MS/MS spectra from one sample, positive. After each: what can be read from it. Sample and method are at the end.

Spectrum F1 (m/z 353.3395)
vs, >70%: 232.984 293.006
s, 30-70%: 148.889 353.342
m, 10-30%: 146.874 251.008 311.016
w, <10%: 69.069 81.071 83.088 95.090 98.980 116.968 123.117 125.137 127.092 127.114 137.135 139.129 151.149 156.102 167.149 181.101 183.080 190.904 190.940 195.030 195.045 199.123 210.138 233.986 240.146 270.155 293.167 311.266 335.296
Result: Low-mass fragments fit 151.149 C11H19+, 123.117 C9H15+, 81.071 C6H9+. Formula: undetermined. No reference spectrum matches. Retention 166 s.

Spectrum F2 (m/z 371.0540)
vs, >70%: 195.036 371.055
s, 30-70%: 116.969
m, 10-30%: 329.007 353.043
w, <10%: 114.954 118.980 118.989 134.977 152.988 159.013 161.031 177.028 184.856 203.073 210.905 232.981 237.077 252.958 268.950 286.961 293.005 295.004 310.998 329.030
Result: Likely metal adduct ion. (p = 0.78). Retention 168 s.

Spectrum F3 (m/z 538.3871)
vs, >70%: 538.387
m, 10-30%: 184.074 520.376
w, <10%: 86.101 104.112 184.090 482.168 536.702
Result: Likely the lipid LPC 19:0 (C27H56NO7P, [M+H]+). (p = 0.74). Retention 171 s.
Peak formulas, by exact mass: 184.074 C5H15NO4P+; 520.376 C27H55NO6P+ loss of H2O; 538.387 C27H57NO7P+ precursor

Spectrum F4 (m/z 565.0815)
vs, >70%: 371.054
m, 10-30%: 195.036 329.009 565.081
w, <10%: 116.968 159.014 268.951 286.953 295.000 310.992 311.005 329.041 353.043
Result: Candidate ion formulas, none certain: C16H27N2O16P2+ (94% of fragment height). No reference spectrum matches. Retention 171 s.

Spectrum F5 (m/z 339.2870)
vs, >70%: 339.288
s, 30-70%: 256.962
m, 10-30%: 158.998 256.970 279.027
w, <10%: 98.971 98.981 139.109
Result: Tentative composition C21H39O3+. A better scan would help confirm this. Much of the strong signal is not assigned to this ion. Retention 175 s.

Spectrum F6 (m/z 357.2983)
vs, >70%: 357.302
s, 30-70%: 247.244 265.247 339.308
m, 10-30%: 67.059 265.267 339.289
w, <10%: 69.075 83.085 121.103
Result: Composition C21H41O4+; not identified further. Retention 175 s.

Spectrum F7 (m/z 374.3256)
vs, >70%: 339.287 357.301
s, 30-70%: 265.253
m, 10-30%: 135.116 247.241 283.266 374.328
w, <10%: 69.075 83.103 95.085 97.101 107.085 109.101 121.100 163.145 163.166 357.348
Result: Composition C21H44NO4+; not identified further. This ion alone may not settle the call. Retention 175 s.

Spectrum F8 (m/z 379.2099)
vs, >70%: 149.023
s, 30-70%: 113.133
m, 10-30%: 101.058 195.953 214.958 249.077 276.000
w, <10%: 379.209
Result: Ion C21H31O6+, likely [M+H]+ of C21H30O6; structure open. Class: Benzene and substituted derivatives. A better scan would help confirm this. (p = 0.81). Retention 175 s.
Peak formulas, by exact mass: 113.133 C8H17+; 149.023 C8H5O3+; 249.077 C13H13O5+; 379.209 C21H31O6+ precursor

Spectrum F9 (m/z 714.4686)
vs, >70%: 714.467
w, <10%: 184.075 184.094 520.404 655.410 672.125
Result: Ion C38H69NO9P+, likely [M+H]+ of C38H68NO9P; structure open. (p = 0.78). Retention 177 s.
Peak formulas, by exact mass: 184.075 C12H10NO+; 520.404 C32H57O3P+•; 714.467 C38H69NO9P+ precursor

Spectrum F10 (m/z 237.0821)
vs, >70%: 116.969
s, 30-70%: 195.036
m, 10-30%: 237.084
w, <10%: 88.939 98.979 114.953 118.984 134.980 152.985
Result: Likely calcium adduct ion: CaC8H21O3S+. (p = 0.93). Retention 177 s.

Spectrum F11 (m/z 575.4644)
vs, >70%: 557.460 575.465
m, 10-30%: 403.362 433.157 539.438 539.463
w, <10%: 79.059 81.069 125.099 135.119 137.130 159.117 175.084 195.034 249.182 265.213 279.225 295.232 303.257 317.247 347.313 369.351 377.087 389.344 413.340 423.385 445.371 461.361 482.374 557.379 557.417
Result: Tentative composition C36H63O5+. (p = 0.73). Retention 178 s.
Peak formulas, by exact mass: 423.385 C27H51O3+; 461.361 C29H49O4+; 557.460 C36H61O4+ loss of H2O; 575.465 C36H63O5+ precursor

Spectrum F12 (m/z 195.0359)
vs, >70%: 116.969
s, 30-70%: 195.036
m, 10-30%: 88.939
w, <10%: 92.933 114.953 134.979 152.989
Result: Likely inorganic or metal-containing ion. (p = 0.80). Retention 180 s.

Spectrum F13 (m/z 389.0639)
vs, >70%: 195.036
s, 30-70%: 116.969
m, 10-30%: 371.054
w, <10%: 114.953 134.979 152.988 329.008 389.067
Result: Possibly a dimer of the ion at 195.036. Losses from the precursor: H2O to 371.054. Formula: undetermined. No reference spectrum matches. Retention 180 s.

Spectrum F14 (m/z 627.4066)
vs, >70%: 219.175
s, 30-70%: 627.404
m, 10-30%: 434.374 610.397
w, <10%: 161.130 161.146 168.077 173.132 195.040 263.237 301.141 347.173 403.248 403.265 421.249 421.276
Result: Formula: undetermined. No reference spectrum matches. Retention 184 s.

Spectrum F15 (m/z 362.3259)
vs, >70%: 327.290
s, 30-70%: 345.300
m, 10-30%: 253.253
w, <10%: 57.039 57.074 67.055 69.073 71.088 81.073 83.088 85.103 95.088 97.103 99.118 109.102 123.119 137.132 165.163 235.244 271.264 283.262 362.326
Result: Likely the lipid MG 17:0 (C20H40O4, [M+NH4]+). (p = 0.83). Retention 188 s.
Peak formulas, by exact mass: 253.253 C17H33O+; 271.264 C17H35O2+ loss of C3H9NO2; 327.290 C20H39O3+ loss of H2O + NH3; 345.300 C20H41O4+ loss of NH3; 362.326 C20H44NO4+ precursor

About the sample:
Organism listed for the study: Homo sapiens/Rattus norvegicus
Study design: Plasma from obese breast cancer survivors in a clinical weight loss study (low carbohydrate or low fat diet) was profiled by LC-MS, alongside rat plasma and mammary fat pad tissue from a parallel weight loss model.
Sample metadata: method: QTOF positive mode
Title: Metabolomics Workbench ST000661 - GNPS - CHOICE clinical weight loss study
